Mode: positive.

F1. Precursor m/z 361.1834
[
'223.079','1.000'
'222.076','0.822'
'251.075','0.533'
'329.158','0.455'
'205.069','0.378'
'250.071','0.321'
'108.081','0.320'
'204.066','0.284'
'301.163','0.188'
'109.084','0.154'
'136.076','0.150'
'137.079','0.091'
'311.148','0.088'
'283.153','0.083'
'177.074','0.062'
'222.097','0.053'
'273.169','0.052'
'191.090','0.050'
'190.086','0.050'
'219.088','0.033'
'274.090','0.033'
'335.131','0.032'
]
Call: Precursor loses CH4O to 329.158, C2H4O2 to 301.163. Fragments with one fitting formula: 136.076 C8H10NO+, 108.081 C7H10N+. It comes off at 15.5 min.

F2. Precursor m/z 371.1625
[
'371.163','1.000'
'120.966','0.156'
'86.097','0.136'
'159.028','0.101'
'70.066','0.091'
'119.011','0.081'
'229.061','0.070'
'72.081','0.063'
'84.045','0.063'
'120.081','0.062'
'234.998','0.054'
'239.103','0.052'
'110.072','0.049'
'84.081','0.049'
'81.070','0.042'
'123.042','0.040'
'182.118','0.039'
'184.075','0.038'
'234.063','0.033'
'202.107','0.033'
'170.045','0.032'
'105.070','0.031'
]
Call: Fragments with one fitting formula: 170.045 C7H8NO4+, 120.081 C8H10N+, 110.072 C5H8N3+, 105.070 C8H9+, 86.097 C5H12N+, 84.081 C5H10N+, 84.045 C4H6NO+, 81.070 C6H9+, 72.081 C4H10N+, 70.066 C4H8N+. It comes off at 15.5 min.

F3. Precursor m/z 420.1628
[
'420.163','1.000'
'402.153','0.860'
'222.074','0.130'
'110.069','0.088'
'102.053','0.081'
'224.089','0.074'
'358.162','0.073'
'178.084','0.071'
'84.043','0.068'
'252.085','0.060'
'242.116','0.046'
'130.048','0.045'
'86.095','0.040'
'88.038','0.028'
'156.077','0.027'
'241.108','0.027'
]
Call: Ion C19H27NNaO8+, likely [M+Na]+ of C19H27NO8; structure open. It comes off at 15.6 min.
Annotated peaks: 420.163 precursor; 402.153 C19H25NNaO7+ (H2O lost); 358.162 C18H25NNaO5+ (CH2O3 lost); 252.085 C10H15NNaO5+; 242.116 C13H17NNaO2+; 224.089 C9H15NNaO4+; 222.074 C9H13NNaO4+; 178.084 C8H13NNaO2+; 130.048 C3H9NNaO3+; 84.043 C2H7NNaO+

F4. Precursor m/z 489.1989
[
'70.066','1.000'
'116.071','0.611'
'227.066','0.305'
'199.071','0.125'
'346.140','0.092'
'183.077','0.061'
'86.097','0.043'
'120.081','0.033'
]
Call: Ion C23H29N4O8+, likely [M+H]+ of C23H28N4O8; structure open. It comes off at 15.6 min.
Annotated peaks: 346.140 C17H20N3O5+; 227.066 C9H11N2O5+; 199.071 C8H11N2O4+; 183.077 C8H11N2O3+; 116.071 C5H10NO2+; 86.097 C5H12N+; 70.066 C4H8N+
Possible structures for C23H28N4O8 [M+H]+ (probability): O=C(O)CC(NC(=O)C1CCC(=O)N1)C(=O)NC(Cc1ccccc1)C(=O)N1CCCC1C(=O)O (in silico) (13%); not listed (87%)

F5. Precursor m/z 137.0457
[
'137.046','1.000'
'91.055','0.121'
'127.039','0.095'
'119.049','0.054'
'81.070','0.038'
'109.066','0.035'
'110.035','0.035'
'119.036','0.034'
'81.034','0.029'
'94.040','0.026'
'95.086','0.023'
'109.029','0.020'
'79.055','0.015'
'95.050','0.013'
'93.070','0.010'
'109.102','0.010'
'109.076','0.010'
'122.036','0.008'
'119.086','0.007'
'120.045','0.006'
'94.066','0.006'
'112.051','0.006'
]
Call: Ion C5H5N4O+, likely [M+H]+ of C5H4N4O; structure open. It comes off at 15.8 min.

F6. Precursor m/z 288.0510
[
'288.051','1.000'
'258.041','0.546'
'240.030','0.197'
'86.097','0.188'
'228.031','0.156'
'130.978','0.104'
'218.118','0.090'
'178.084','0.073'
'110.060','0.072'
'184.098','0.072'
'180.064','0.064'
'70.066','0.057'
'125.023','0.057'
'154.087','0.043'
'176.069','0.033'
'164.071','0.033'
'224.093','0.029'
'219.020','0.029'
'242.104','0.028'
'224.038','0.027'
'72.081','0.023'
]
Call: Ion formula probably C9H15NNaO6S+. It comes off at 15.9 min.
Annotated peaks: 288.051 precursor; 258.041 C8H13NNaO5S+ (CH2O lost); 240.030 C8H11NNaO4S+ (CH4O2 lost); 228.031 C7H11NNaO4S+ (C2H4O2 lost); 184.098 C9H14NO3+; 180.064 C7H11NNaO3+; 178.084 C8H13NNaO2+; 176.069 C8H11NNaO2+; 154.087 C8H12NO2+; 130.978 C2H4NaO3S+; 125.023 C6H5O3+; 110.060 C6H8NO+; 86.097 C5H12N+; 72.081 C4H10N+; 70.066 C4H8N+

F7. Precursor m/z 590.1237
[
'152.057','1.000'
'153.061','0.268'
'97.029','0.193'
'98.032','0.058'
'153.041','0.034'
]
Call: Tentatively Nc1nc2c(ncn2C2OC(COP(=O)(O)OCC3OC(n4ccc(=O)[nH]c4=O)C(O)C3O)C(O)C2O)c(=O)[nH]1 or a related isomer (C19H24N7O13P, [M+H]+). Class: Purine nucleotides. It comes off at 15.9 min.
Annotated peaks: 152.057 C5H6N5O+; 97.029 C5H5O2+
Possible structures for C19H24N7O13P [M+H]+ (probability): Nc1nc2c(ncn2C2OC(CO)C(OP(=O)(O)OCC3OC(n4ccc(=O)[nH]c4=O)C(O)C3O)C2O)c(=O)[nH]1 (10%); N=c1nc(O)c2ncn(C3OC(COP(=O)(O)OC4C(O)C(CO)OC4n4ccc(O)nc4=O)C(O)C3O)c2[nH]1 (6%); Nc1nc2c(ncn2C2OC(COP(=O)(O)OC3C(CO)OC(n4ccc(=O)[nH]c4=O)C3O)C(O)C2O)c(=O)[nH]1 (5%); Nc1nc2c(ncn2C2OC(COP(=O)(O)OCC3OC(n4ccc(=O)[nH]c4=O)C(O)C3O)C(O)C2O)c(=O)[nH]1 (4%); not listed (75%)

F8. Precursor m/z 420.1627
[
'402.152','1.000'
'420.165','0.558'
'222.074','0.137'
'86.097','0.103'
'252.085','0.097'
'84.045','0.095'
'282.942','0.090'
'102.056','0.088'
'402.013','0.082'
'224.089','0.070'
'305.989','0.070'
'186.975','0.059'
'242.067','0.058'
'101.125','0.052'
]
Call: Precursor loses H2O to 402.152. Tentative formulas, best first: C19H27NNaO8+ (score 0.86, explains 76%). The first would be C19H27NO8 as [M+Na]+. If C19H27NNaO8+: fragment formulas: 402.152 C19H25NNaO7+, 252.085 C10H15NNaO5+, 242.067 C10H12NO6+, 224.089 C9H15NNaO4+, 222.074 C9H13NNaO4+, 102.056 C4H8NO2+, 86.097 C5H12N+, 84.045 C4H6NO+. It comes off at 16.0 min.

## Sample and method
Acquired on: Q Exactive
Run type: medium control
Medium: SY
Extract: PBS
Dataset: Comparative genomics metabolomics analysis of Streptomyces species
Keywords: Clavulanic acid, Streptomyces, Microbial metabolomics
